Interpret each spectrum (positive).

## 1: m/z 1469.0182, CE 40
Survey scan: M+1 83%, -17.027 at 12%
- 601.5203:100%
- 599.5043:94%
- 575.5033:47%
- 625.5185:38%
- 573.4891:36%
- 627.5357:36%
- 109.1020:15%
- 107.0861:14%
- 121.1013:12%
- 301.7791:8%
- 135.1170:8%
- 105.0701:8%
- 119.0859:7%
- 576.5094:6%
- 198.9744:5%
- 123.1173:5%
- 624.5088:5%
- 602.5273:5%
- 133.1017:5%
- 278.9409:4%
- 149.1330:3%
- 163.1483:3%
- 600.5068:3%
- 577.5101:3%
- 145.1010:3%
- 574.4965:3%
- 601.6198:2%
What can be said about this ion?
Tentative composition C81H148NO17P2+. Some main peaks are unassigned, so the spectrum may be mixed. RT = 9.4 min

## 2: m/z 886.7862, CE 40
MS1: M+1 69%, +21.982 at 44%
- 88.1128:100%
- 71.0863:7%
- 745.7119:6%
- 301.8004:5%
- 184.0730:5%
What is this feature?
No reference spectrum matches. No formula scored well. By mass alone: 88.1128 C5H14N+, 71.0863 C5H11+. RT = 9.4 min

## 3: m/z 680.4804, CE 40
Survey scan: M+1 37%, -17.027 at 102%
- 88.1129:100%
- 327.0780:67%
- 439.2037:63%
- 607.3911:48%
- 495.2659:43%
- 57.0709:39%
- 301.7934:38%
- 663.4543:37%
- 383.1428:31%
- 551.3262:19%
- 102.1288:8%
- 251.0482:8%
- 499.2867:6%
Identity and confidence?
Ion formula C42H67NO4P+; adduct and structure open. Another ion of the same compound would help confirm this. RT = 9.4 min

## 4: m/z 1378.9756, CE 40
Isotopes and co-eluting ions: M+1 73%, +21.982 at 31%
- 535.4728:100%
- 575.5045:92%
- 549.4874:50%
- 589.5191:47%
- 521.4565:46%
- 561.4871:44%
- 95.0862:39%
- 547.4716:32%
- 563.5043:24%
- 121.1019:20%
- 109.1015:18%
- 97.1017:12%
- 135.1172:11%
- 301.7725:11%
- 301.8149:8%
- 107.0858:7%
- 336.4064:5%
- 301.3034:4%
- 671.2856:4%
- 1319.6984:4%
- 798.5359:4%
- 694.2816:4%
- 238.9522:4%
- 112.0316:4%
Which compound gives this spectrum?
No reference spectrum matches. No formula scored well. By mass alone: 135.1172 C10H15+, 121.1019 C9H13+, 109.1015 C8H13+, 107.0858 C8H11+, 97.1017 C7H13+, 95.0862 C7H11+. RT = 9.4 min

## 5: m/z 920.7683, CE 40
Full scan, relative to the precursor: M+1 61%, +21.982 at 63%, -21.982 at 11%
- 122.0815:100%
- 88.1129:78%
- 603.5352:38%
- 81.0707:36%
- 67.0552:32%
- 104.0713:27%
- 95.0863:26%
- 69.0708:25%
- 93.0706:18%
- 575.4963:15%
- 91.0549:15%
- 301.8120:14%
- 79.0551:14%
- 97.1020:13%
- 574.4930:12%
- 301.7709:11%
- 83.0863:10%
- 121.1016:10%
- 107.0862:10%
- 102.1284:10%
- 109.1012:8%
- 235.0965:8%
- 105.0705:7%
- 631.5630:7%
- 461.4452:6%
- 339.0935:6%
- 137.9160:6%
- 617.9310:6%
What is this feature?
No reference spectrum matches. No formula scored well. By mass alone: 122.0815 C4H12NO3+, 121.1016 C9H13+, 107.0862 C8H11+, 105.0705 C8H9+, 104.0713 C4H10NO2+, 102.1284 C6H16N+, 97.1020 C7H13+, 95.0863 C7H11+, 93.0706 C7H9+, 91.0549 C7H7+, 88.1129 C5H14N+, 83.0863 C6H11+, 81.0707 C6H9+, 79.0551 C6H7+, 69.0708 C5H9+, 67.0552 C5H7+. RT = 9.4 min

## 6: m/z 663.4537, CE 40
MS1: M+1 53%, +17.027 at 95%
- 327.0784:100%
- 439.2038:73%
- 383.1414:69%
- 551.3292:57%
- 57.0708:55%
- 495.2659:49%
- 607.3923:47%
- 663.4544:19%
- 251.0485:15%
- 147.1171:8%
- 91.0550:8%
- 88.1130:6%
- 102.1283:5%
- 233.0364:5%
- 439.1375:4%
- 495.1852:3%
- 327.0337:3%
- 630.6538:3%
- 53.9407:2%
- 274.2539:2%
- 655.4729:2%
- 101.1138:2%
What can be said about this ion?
Tentative composition C42H64O4P+. This spectrum alone may not be enough to confirm it. RT = 9.4 min

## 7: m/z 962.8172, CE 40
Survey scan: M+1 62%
- 88.1129:100%
- 71.0864:6% <C5H11+>
- 102.1283:6%
Identity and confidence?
Tentative composition C62H108NO6+. Confidence 0.79. RT = 9.4 min

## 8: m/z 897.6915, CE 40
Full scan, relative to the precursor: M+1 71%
- 897.6951:100% <C57H94NaO6+ precursor>
- 81.0707:20% <C6H9+>
- 67.0552:20% <C5H7+>
- 95.0862:19% <C7H11+>
- 301.7880:15%
- 69.0708:14% <C5H9+>
- 121.1018:11% <C9H13+>
- 93.0709:11% <C7H9+>
- 79.0553:10% <C6H7+>
- 643.4696:10%
- 91.0552:9% <C7H7+>
- 135.1175:9% <C10H15+>
- 109.1019:9% <C8H13+>
- 107.0863:8% <C8H11+>
- 351.2286:7%
- 569.4565:7% <C35H62NaO4+>
- 97.1021:6% <C7H13+>
- 83.0865:6% <C6H11+>
- 105.0707:5% <C8H9+>
- 88.1130:4%
- 547.4756:4% <C35H63O4+>
- 119.0862:4% <C9H11+>
- 123.1174:3% <C9H15+>
- 97.0654:3% <C6H9O+>
- 145.1022:3% <C11H13+>
- 133.1011:3% <C10H13+>
Identity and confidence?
C57H94NaO6+; most likely C57H94O6 as [M+Na]+. No structure assigned. Likely class: Glycerolipids. Confidence 0.92. RT = 9.4 min

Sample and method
Organism or sample type: Homo sapiens; Rickettsia parkeri
Acquired on: Thermo Q Exactive HF hybrid Orbitrap
Sample metadata: material: A549 cells; treatment: Rickettsia parkeri infection; time: 4 days; strain: A549
Title: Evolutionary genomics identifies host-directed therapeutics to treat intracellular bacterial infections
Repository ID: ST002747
